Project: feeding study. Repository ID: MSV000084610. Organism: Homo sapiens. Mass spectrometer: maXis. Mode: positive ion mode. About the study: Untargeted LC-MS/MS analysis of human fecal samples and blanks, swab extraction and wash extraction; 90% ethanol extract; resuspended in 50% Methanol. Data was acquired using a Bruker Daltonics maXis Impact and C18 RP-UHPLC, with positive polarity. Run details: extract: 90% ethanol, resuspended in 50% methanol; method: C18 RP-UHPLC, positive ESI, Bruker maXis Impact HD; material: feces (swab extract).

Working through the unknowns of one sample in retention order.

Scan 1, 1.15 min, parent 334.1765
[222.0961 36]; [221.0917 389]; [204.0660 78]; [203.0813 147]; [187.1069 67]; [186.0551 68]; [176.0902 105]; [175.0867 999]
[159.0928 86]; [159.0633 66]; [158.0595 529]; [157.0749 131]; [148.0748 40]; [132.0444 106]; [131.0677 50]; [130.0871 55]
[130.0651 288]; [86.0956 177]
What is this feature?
Ion C17H24N3O4+, likely [M+H]+ of C17H23N3O4; structure open. Class: Carboxylic acids and derivatives.
Peak formulas, by exact mass: m/z 221.0917 C11H13N2O3+ | m/z 204.0660 C11H10NO3+ | m/z 203.0813 C11H11N2O2+ | m/z 187.1069 C8H15N2O3+ | m/z 186.0551 C11H8NO2+ | m/z 175.0867 C10H11N2O+ | m/z 159.0928 C10H11N2+ | m/z 158.0595 C10H8NO+ | m/z 157.0749 C10H9N2+ | m/z 132.0444 C8H6NO+ | m/z 130.0871 C6H12NO2+ | m/z 130.0651 C9H8N+ | m/z 86.0956 C5H12N+
Ranked candidates for C17H23N3O4 [M+H]+: CC(C)CC(NC(=O)C(N)CC1C(=O)Nc2ccccc21)C(=O)O, p=11% | CC(C)CC(N)C(=O)NC(CC1C(=O)Nc2ccccc21)C(=O)O (in silico), p=4% | something else, p=85%

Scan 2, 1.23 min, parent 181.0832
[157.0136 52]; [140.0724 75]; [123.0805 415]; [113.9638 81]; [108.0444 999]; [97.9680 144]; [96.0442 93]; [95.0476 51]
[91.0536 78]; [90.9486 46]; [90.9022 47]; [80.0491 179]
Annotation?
Unknown.

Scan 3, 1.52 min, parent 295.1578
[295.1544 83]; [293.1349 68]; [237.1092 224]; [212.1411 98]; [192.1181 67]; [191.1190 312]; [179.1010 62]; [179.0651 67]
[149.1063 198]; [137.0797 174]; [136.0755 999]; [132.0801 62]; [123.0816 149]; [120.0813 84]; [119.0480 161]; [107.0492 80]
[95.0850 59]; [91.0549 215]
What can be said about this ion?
Unassigned.

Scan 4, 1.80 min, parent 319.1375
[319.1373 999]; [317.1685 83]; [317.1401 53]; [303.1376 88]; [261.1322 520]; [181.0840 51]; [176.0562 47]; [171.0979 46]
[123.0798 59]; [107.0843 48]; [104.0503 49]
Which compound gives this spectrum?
Tentative formulas, best first: C15H19N4O4+ (score 0.08, explains 72%).

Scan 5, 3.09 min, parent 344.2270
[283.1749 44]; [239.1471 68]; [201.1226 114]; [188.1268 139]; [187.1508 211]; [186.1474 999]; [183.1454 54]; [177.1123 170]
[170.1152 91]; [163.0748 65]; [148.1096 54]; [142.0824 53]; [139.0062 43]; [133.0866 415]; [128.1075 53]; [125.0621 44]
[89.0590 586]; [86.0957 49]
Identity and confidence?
Best ion formula, uncertain: C14H34NO8+. Class: Organooxygen compounds.
Peak formulas, by exact mass: m/z 283.1749 C12H27O7+ (C2H7NO lost) | m/z 239.1471 C10H23O6+ | m/z 188.1268 C9H18NO3+ | m/z 186.1474 C10H20NO2+ | m/z 177.1123 C8H17O4+ | m/z 170.1152 C9H16NO2+ | m/z 163.0748 C10H11O2+ | m/z 133.0866 C6H13O3+ | m/z 89.0590 C4H9O2+

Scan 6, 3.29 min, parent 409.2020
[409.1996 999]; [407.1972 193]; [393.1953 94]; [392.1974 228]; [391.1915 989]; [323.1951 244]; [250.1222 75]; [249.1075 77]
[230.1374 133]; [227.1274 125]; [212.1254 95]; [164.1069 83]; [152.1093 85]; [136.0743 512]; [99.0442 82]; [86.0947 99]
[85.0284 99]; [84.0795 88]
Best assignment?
Neutral losses: H2O to 391.1915. Tentative formulas, best first: C23H26FN4O2+ (score 0.77, explains 85%); C20H27F2N4O3+ (score 0.13, explains 90%). The first would be C23H25FN4O2 as [M+H]+. If C23H26FN4O2+: fragments: 391.1915 C23H24FN4O+, 249.1075 C18H14F+, 152.1093 C6H15FNO2+, 136.0743 C8H10NO+, 99.0442 C5H7O2+, 86.0947 C5H12N+, 85.0284 C4H5O2+, 84.0795 C5H10N+.

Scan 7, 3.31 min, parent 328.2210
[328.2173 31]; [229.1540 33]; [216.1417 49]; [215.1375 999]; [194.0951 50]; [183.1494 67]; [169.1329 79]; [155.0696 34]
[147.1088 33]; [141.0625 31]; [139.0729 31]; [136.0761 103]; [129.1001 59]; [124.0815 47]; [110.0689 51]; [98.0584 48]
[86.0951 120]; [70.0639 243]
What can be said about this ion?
[M+H]+ of C16H29N3O4; a weak lead is Ile-Pro-Val, CCC(C)C(N)C(=O)N1CCCC1C(=O)NC(C(=O)O)C(C)C or something close to it.
Peak formulas, by exact mass: m/z 215.1375 C10H19N2O3+ | m/z 183.1494 C10H19N2O+ | m/z 169.1329 C9H17N2O+ | m/z 136.0761 C8H10NO+ | m/z 129.1001 C6H13N2O+ | m/z 110.0689 C5H8N3+ | m/z 98.0584 C5H8NO+ | m/z 86.0951 C5H12N+ | m/z 70.0639 C4H8N+
Ranked candidates for C16H29N3O4 [M+H]+: Ile-Pro-Val, CCC(C)C(N)C(=O)N1CCCC1C(=O)NC(C(=O)O)C(C)C, p=27% | Leu-Pro-Val, CC(C)CC(N)C(=O)N1CCCC1C(=O)NC(C(=O)O)C(C)C, p=13% | something else, p=60%

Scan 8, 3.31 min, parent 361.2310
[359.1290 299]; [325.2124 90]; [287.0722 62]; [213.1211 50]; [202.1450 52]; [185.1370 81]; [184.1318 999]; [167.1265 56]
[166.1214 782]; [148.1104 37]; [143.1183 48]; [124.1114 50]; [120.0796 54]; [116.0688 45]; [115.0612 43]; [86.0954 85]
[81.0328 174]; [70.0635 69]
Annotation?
Small ions: 86.0954 C5H12N+, 70.0635 C4H8N+. Tentative formulas, best first: C17H33N2O6+ (score 0.17, explains 80%).

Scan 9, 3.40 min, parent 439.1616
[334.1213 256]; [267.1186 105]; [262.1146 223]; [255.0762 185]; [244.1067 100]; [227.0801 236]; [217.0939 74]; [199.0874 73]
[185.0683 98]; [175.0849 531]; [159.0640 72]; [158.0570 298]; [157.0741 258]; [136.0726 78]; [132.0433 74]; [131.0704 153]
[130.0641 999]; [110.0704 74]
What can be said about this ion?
Ion C19H27N4O6S+, likely [M+H]+ of C19H26N4O6S; structure open. Class: Carboxylic acids and derivatives.
Peak formulas, by exact mass: m/z 334.1213 C16H20N3O3S+ | m/z 244.1067 C13H14N3O2+ | m/z 175.0849 C10H11N2O+ | m/z 157.0741 C10H9N2+ | m/z 132.0433 C8H6NO+ | m/z 130.0641 C9H8N+ | m/z 110.0704 C5H8N3+
Ranked candidates for C19H26N4O6S [M+H]+: CSCCC(NC(=O)C(CC1(O)C=Nc2ccccc21)NC(=O)C(N)CO)C(=O)O (in silico), p=12% | something else, p=88%

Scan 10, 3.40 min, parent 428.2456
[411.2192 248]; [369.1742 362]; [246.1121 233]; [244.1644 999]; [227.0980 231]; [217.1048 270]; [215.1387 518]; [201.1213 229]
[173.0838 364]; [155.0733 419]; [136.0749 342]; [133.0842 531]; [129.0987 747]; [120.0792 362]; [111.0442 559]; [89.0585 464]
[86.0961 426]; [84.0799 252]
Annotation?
Neutral losses: NH3 to 411.2192, C3H9N to 369.1742. Small ions: 89.0585 C4H9O2+, 86.0961 C5H12N+, 84.0799 C5H10N+.

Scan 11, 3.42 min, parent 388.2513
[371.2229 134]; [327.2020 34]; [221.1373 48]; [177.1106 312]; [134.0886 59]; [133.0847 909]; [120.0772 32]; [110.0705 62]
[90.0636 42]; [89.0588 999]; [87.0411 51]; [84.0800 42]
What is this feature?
[M+NH4]+ of C16H34O9, probably Octaethylene glycol, OCCOCCOCCOCCOCCOCCOCCOCCO. Class: Organooxygen compounds.
Peak formulas, by exact mass: m/z 371.2229 C16H35O9+ (NH3 lost) | m/z 177.1106 C8H17O4+ (piece *CCOCCOCCOCCO) | m/z 133.0847 C6H13O3+ (piece *CCOCCOCCO) | m/z 89.0588 C4H9O2+ (piece *CCOCCO)
Ranked candidates for C16H34O9 [M+NH4]+: Octaethylene glycol, OCCOCCOCCOCCOCCOCCOCCOCCO, p=87% | something else, p=13%

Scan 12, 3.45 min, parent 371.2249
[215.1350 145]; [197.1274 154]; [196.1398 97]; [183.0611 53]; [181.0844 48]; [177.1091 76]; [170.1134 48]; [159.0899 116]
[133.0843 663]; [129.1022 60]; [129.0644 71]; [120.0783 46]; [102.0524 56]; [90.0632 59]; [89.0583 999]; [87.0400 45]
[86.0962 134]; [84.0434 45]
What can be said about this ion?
Small ions: 89.0583 C4H9O2+, 86.0962 C5H12N+.

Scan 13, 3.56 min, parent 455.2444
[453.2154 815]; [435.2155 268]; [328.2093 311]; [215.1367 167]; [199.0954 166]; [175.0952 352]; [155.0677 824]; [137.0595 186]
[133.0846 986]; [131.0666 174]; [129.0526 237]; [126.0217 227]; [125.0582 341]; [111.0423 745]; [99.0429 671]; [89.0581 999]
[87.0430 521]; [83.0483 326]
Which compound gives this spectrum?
Small ions: 89.0581 C4H9O2+, 87.0430 C4H7O2+.

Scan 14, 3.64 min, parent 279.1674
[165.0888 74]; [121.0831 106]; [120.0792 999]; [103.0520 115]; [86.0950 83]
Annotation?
[M+H]+ of C15H22N2O3; a weak lead is H-Phe-Leu-OH, CC(C)CC(NC(=O)C(N)Cc1ccccc1)C(=O)O or something close to it.
Peak formulas, by exact mass: m/z 165.0888 C10H13O2+ | m/z 120.0792 C8H10N+ | m/z 103.0520 C8H7+ | m/z 86.0950 C5H12N+

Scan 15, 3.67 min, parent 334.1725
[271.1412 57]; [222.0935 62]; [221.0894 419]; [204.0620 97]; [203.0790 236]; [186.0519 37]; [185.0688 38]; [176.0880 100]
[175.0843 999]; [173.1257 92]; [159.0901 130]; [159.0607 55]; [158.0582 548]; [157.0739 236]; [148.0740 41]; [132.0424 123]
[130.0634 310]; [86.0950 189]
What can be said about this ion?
Ion C17H24N3O4+, likely [M+H]+ of C17H23N3O4; structure open.
Peak formulas, by exact mass: m/z 271.1412 C16H19N2O2+ (CH5NO2 lost) | m/z 221.0894 C11H13N2O3+ | m/z 203.0790 C11H11N2O2+ | m/z 175.0843 C10H11N2O+ | m/z 173.1257 C8H17N2O2+ | m/z 159.0901 C10H11N2+ | m/z 158.0582 C10H8NO+ | m/z 157.0739 C10H9N2+ | m/z 148.0740 C9H10NO+ | m/z 132.0424 C8H6NO+ | m/z 130.0634 C9H8N+ | m/z 86.0950 C5H12N+
Ranked candidates for C17H23N3O4 [M+H]+: CC(C)CC(NC(=O)C(N)CC1C(=O)Nc2ccccc21)C(=O)O, p=11% | CC(C)CC(N)C(=O)NC(CC1C(=O)Nc2ccccc21)C(=O)O (in silico), p=4% | something else, p=85%
